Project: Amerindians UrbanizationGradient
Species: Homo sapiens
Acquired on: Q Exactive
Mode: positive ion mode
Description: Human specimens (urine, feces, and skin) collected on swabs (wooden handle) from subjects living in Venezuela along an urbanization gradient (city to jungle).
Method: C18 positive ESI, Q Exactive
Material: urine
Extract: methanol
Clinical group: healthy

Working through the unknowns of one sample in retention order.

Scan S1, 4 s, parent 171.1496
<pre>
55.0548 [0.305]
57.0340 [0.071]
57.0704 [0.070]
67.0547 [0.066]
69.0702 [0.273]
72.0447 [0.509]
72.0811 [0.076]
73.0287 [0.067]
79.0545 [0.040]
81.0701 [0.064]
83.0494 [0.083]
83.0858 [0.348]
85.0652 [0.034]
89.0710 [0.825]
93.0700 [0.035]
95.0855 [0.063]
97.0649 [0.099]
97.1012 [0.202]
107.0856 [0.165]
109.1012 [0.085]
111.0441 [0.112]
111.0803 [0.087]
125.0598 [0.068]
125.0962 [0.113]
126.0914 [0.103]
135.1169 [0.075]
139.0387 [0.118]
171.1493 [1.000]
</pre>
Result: [M+H]+ of C9H18N2O, probably 3-Cyclohexyl-1,1-dimethylurea, CN(C)C(=O)NC1CCCCC1. Confidence 0.79.
Possible structures for C9H18N2O [M+H]+ (probability): 3-Cyclohexyl-1,1-dimethylurea, CN(C)C(=O)NC1CCCCC1 0.79; something else 0.21
Peak assignments: 55.0548 = C4H7+ (C5H12N2O lost); 57.0340 = C3H5O+ (C6H14N2 lost); 57.0704 = C4H9+ (C5H10N2O lost); 67.0547 = C5H7+ (C4H12N2O lost); 69.0702 = C5H9+ (C4H10N2O lost); 72.0447 = C3H6NO+ (C6H13N lost); 72.0811 = C4H10N+ (C5H9NO lost); 79.0545 = C6H7+ (C3H12N2O lost); 81.0701 = C6H9+ (C3H10N2O lost); 83.0494 = C5H7O+ (C4H12N2 lost); 83.0858 = C6H11+ (C3H8N2O lost); 85.0652 = C5H9O+ (C4H10N2 lost); 89.0710 = C3H9N2O+ (C6H10 lost); 93.0700 = C7H9+ (C2H10N2O lost); 95.0855 = C7H11+ (C2H8N2O lost); 97.0649 = C6H9O+ (C3H10N2 lost); 97.1012 = C7H13+ (C2H6N2O lost); 107.0856 = C8H11+ (CH8N2O lost); 109.1012 = C8H13+ (CH6N2O lost); 111.0803 = C7H11O+ (C2H8N2 lost); 125.0962 = C8H13O+ (CH6N2 lost); 126.0914 = C7H12NO+ (C2H7N lost); 171.1493 = C9H19N2O+ precursor

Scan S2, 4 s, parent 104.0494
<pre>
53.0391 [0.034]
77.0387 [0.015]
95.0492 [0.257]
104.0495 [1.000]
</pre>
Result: The ion is C7H6N+.

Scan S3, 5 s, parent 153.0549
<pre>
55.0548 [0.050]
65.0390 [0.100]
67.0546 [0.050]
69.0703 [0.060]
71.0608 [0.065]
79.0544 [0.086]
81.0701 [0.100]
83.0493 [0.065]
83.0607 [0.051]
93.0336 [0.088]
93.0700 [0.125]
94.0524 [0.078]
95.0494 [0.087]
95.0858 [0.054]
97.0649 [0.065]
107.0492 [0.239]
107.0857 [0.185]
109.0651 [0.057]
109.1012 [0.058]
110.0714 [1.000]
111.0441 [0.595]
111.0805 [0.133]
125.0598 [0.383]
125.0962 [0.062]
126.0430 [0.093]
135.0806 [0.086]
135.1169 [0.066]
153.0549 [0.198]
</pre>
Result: Likely formula C8H8O3 ([M+H]+, ion C8H9O3+). Confidence 0.73.
Possible structures for C8H8O3 [M+H]+ (probability): Vanillin, COc1cc(C=O)ccc1O 0.11; something else 0.89
Peak assignments: 55.0548 = C4H7+ (C4H2O3 lost); 65.0390 = C5H5+ (C3H4O3 lost); 67.0546 = C5H7+ (C3H2O3 lost); 69.0703 = C5H9+ (C3O3 lost); 79.0544 = C6H7+ (C2H2O3 lost); 81.0701 = C6H9+ (C2O3 lost); 83.0493 = C5H7O+ (C3H2O2 lost); 93.0336 = C6H5O+ (C2H4O2 lost); 95.0494 = C6H7O+ (C2H2O2 lost); 97.0649 = C6H9O+ (C2O2 lost); 107.0492 = C7H7O+ (CH2O2 lost); 109.0651 = C7H9O+ (CO2 lost); 111.0441 = C6H7O2+ (C2H2O lost); 125.0598 = C7H9O2+ (CO lost); 153.0549 = C8H9O3+ precursor

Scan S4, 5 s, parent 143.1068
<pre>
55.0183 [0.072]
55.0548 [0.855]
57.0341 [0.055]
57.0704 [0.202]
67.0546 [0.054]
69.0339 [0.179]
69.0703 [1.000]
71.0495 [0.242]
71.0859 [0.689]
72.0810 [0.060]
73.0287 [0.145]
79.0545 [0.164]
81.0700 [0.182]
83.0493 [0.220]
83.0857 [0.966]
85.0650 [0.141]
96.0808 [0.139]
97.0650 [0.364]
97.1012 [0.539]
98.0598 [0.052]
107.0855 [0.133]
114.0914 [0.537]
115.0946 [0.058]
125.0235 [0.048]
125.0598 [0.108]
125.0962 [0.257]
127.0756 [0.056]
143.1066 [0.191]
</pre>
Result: Likely formula C8H14O2 ([M+H]+, ion C8H15O2+). Confidence 0.80.
Possible structures for C8H14O2 [M+H]+ (probability): CCCC1CCCC(=O)O1 0.10; something else 0.90
Peak assignments: 55.0183 = C3H3O+ (C5H12O lost); 55.0548 = C4H7+ (C4H8O2 lost); 57.0341 = C3H5O+ (C5H10O lost); 57.0704 = C4H9+ (C4H6O2 lost); 67.0546 = C5H7+ (C3H8O2 lost); 69.0339 = C4H5O+ (C4H10O lost); 69.0703 = C5H9+ (C3H6O2 lost); 71.0495 = C4H7O+ (C4H8O lost); 71.0859 = C5H11+ (C3H4O2 lost); 73.0287 = C3H5O2+ (C5H10 lost); 79.0545 = C6H7+ (C2H8O2 lost); 81.0700 = C6H9+ (C2H6O2 lost); 83.0493 = C5H7O+ (C3H8O lost); 83.0857 = C6H11+ (C2H4O2 lost); 85.0650 = C5H9O+ (C3H6O lost); 97.0650 = C6H9O+ (C2H6O lost); 97.1012 = C7H13+ (CH2O2 lost); 107.0855 = C8H11+ (2 H2O lost); 125.0962 = C8H13O+ (H2O lost); 127.0756 = C7H11O2+ (CH4 lost); 143.1066 = C8H15O2+ precursor

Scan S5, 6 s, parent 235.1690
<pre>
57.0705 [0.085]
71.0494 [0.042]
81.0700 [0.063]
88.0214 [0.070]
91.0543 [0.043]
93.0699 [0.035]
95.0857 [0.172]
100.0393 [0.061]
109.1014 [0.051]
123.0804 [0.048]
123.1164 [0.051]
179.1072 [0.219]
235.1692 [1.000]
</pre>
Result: [M+H]+ of C15H22O2; probably 3,5-Ditert-butyl-4-hydroxybenzaldehyde, CC(C)(C)c1cc(C=O)cc(C(C)(C)C)c1O or a near isomer. Confidence 0.79.
Possible structures for C15H22O2 [M+H]+ (probability): 3,5-Ditert-butyl-4-hydroxybenzaldehyde, CC(C)(C)c1cc(C=O)cc(C(C)(C)C)c1O 0.48; 3,5-Di-tert-butylsalicylaldehyde, CC(C)(C)c1cc(C=O)c(O)c(C(C)(C)C)c1 0.09; something else 0.43
Peak assignments: 57.0705 = C4H9+ (C11H14O2 lost); 71.0494 = C4H7O+ (C11H16O lost); 81.0700 = C6H9+ (C9H14O2 lost); 91.0543 = C7H7+ (C8H16O2 lost); 93.0699 = C7H9+ (C8H14O2 lost); 95.0857 = C7H11+ (C8H12O2 lost); 109.1014 = C8H13+ (C7H10O2 lost); 123.0804 = C8H11O+ (C7H12O lost); 123.1164 = C9H15+ (C6H8O2 lost); 179.1072 = C11H15O2+ (C4H8 lost); 235.1692 = C15H23O2+ precursor

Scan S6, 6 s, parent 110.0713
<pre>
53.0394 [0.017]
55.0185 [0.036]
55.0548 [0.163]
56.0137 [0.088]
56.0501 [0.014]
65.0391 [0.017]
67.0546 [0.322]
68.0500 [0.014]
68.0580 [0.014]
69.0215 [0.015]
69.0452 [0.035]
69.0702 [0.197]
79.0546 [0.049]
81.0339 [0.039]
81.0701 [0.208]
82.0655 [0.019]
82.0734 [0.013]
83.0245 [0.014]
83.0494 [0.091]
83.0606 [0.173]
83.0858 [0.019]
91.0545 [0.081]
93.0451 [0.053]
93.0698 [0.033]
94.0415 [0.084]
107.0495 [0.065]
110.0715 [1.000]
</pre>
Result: Likely formula C5H7N3 ([M+H]+, ion C5H8N3+).

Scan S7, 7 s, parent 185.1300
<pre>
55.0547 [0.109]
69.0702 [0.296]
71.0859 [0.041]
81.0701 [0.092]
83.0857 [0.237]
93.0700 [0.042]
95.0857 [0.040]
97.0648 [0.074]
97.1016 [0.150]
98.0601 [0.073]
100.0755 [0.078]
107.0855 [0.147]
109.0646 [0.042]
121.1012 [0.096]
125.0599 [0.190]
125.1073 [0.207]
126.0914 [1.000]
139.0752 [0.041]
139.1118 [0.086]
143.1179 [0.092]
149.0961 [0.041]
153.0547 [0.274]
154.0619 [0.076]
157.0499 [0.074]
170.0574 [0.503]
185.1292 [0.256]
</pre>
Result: Likely formula C9H16N2O2 ([M+H]+, ion C9H17N2O2+). Confidence 0.80.
Peak assignments: 55.0547 = C4H7+ (C5H10N2O2 lost); 69.0702 = C5H9+ (C4H8N2O2 lost); 71.0859 = C5H11+ (C4H6N2O2 lost); 81.0701 = C6H9+ (C3H8N2O2 lost); 83.0857 = C6H11+ (C3H6N2O2 lost); 93.0700 = C7H9+ (C2H8N2O2 lost); 95.0857 = C7H11+ (C2H6N2O2 lost); 97.0648 = C6H9O+ (C3H8N2O lost); 97.1016 = C7H13+ (C2H4N2O2 lost); 98.0601 = C5H8NO+ (C4H9NO lost); 100.0755 = C5H10NO+ (C4H7NO lost); 107.0855 = C8H11+ (CH6N2O2 lost); 109.0646 = C7H9O+ (C2H8N2O lost); 125.0599 = C7H9O2+ (C2H8N2 lost); 125.1073 = C7H13N2+ (C2H4O2 lost); 126.0914 = C7H12NO+ (C2H5NO lost); 139.0752 = C8H11O2+ (CH6N2 lost); 143.1179 = C7H15N2O+ (C2H2O lost); 185.1292 = C9H17N2O2+ precursor

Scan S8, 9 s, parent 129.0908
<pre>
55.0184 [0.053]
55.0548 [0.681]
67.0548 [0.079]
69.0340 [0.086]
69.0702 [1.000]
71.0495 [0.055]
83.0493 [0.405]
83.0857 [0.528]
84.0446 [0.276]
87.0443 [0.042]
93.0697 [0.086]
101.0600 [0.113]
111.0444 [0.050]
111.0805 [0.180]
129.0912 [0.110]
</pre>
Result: Likely formula C7H12O2 ([M+H]+, ion C7H13O2+). Confidence 0.88.
Peak assignments: 55.0184 = C3H3O+ (C4H10O lost); 55.0548 = C4H7+ (C3H6O2 lost); 67.0548 = C5H7+ (C2H6O2 lost); 69.0340 = C4H5O+ (C3H8O lost); 69.0702 = C5H9+ (C2H4O2 lost); 71.0495 = C4H7O+ (C3H6O lost); 83.0493 = C5H7O+ (C2H6O lost); 83.0857 = C6H11+ (CH2O2 lost); 87.0443 = C4H7O2+ (C3H6 lost); 93.0697 = C7H9+ (2 H2O lost); 101.0600 = C5H9O2+ (C2H4 lost); 111.0805 = C7H11O+ (H2O lost); 129.0912 = C7H13O2+ precursor

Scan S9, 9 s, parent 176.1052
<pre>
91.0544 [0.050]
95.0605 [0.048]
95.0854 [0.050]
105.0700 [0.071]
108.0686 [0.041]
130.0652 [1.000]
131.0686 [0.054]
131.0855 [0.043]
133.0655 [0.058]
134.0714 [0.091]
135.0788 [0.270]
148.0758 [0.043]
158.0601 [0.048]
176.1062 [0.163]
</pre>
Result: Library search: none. No formula scored well. Fragments with one fitting formula: 130.0652 C9H8N+, 105.0700 C8H9+. Commonly read as 130.0652 (indole methylene), though other structures fit.

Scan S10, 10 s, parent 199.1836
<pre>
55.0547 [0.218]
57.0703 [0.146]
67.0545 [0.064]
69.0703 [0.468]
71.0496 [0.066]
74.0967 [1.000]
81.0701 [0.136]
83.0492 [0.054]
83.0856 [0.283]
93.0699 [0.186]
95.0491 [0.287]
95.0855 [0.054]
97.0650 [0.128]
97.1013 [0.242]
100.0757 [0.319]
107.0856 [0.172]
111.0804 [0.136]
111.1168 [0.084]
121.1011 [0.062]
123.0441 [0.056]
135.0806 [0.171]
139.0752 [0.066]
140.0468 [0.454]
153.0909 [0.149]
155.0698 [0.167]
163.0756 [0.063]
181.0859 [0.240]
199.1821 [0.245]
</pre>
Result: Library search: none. No formula scored well.

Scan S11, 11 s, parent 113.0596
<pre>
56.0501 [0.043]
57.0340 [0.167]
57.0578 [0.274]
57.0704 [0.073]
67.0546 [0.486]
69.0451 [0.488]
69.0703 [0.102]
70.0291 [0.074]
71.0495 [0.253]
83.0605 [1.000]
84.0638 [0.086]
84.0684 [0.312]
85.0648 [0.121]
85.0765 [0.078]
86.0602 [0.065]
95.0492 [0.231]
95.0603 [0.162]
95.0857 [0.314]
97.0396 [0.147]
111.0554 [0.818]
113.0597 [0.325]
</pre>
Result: Likely formula C6H8O2 ([M+H]+, ion C6H9O2+). Much of the strong signal is not assigned to this ion.

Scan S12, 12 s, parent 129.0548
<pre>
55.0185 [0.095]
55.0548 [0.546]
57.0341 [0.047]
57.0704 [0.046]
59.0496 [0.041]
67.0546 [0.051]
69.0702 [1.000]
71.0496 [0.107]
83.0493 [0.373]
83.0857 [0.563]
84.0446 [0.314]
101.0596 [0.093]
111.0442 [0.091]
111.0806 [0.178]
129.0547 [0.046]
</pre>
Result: Likely formula C6H8O3 ([M+H]+, ion C6H9O3+). Confidence 0.81.
Peak assignments: 55.0185 = C3H3O+ (C3H6O2 lost); 55.0548 = C4H7+ (C2H2O3 lost); 57.0341 = C3H5O+ (C3H4O2 lost); 57.0704 = C4H9+ (C2O3 lost); 59.0496 = C3H7O+ (C3H2O2 lost); 67.0546 = C5H7+ (CH2O3 lost); 71.0496 = C4H7O+ (C2H2O2 lost); 83.0493 = C5H7O+ (CH2O2 lost); 101.0596 = C5H9O2+ (CO lost); 111.0442 = C6H7O2+ (H2O lost); 129.0547 = C6H9O3+ precursor

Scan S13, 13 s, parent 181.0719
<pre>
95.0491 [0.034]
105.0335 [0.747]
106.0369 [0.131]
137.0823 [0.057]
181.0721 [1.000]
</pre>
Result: The ion is C7H9N4O2+.

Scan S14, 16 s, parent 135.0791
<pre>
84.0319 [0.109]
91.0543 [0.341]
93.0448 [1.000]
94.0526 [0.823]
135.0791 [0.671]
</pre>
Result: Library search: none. No formula scored well. Fragments with one fitting formula: 93.0448 C5H5N2+, 91.0543 C7H7+. Commonly read as 91.0543 (benzyl or tropylium), though other structures fit.

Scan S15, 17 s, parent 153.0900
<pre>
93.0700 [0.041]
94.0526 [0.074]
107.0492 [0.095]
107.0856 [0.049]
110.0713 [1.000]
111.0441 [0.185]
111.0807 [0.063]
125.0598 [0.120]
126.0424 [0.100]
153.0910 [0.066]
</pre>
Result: Likely formula C9H12O2 ([M+H]+, ion C9H13O2+).

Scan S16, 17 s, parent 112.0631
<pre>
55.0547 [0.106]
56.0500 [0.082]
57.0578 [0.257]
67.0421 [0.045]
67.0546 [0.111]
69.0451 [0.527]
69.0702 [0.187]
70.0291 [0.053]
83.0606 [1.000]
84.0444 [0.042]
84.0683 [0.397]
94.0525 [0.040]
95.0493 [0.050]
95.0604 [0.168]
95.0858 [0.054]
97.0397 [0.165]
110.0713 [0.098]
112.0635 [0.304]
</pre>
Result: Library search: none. No formula scored well. Precursor loses CO to 84.0683. Fragments with one fitting formula: 97.0397 C4H5N2O+, 95.0604 C5H7N2+, 83.0606 C4H7N2+, 70.0291 C3H4NO+, 69.0451 C3H5N2+, 67.0546 C5H7+, 56.0500 C3H6N+, 55.0547 C4H7+.

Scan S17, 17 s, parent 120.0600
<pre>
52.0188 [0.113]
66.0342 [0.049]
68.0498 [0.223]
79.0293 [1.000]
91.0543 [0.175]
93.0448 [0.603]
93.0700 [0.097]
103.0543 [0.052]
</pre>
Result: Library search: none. No formula scored well.

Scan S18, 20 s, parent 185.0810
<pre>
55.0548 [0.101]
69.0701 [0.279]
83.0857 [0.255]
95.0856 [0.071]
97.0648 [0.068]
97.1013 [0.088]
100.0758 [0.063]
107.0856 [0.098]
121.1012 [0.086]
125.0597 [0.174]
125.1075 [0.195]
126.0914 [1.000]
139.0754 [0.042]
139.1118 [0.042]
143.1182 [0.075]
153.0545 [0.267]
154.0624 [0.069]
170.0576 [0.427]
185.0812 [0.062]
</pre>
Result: Likely formula C9H12O4 ([M+H]+, ion C9H13O4+). Confidence 0.96.
Peak assignments: 55.0548 = C4H7+ (C5H6O4 lost); 69.0701 = C5H9+ (C4H4O4 lost); 83.0857 = C6H11+ (C3H2O4 lost); 95.0856 = C7H11+ (C2H2O4 lost); 97.0648 = C6H9O+ (C3H4O3 lost); 97.1013 = C7H13+ (C2O4 lost); 107.0856 = C8H11+ (CH2O4 lost); 125.0597 = C7H9O2+ (C2H4O2 lost); 139.0754 = C8H11O2+ (CH2O2 lost); 153.0545 = C8H9O3+ (CH4O lost); 170.0576 = C8H10O4+•; 185.0812 = C9H13O4+ precursor

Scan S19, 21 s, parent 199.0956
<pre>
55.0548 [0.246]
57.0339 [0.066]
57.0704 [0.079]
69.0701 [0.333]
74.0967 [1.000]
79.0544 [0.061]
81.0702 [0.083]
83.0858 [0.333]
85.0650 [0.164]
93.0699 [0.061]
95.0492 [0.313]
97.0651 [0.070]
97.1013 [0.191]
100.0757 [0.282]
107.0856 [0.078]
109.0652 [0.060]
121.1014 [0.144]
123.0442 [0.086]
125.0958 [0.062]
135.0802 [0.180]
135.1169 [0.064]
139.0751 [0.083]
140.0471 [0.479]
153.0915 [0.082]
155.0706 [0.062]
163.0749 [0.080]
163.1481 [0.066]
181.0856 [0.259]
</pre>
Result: Likely formula C10H14O4 ([M+H]+, ion C10H15O4+). Confidence 0.91.
Peak assignments: 55.0548 = C4H7+ (C6H8O4 lost); 57.0339 = C3H5O+ (C7H10O3 lost); 57.0704 = C4H9+ (C6H6O4 lost); 69.0701 = C5H9+ (C5H6O4 lost); 79.0544 = C6H7+ (C4H8O4 lost); 81.0702 = C6H9+ (C4H6O4 lost); 83.0858 = C6H11+ (C4H4O4 lost); 85.0650 = C5H9O+ (C5H6O3 lost); 93.0699 = C7H9+ (C3H6O4 lost); 95.0492 = C6H7O+ (C4H8O3 lost); 97.0651 = C6H9O+ (C4H6O3 lost); 97.1013 = C7H13+ (C3H2O4 lost); 107.0856 = C8H11+ (C2H4O4 lost); 109.0652 = C7H9O+ (C3H6O3 lost); 121.1014 = C9H13+ (CH2O4 lost); 123.0442 = C7H7O2+ (C3H8O2 lost); 125.0958 = C8H13O+ (C2H2O3 lost); 135.0802 = C9H11O+ (CH2O2 + H2O lost); 139.0751 = C8H11O2+ (C2H4O2 lost); 140.0471 = C7H8O3+•; 153.0915 = C9H13O2+ (CH2O2 lost); 155.0706 = C8H11O3+ (C2H4O lost); 163.0749 = C10H11O2+ (2 H2O lost); 181.0856 = C10H13O3+ (H2O lost)
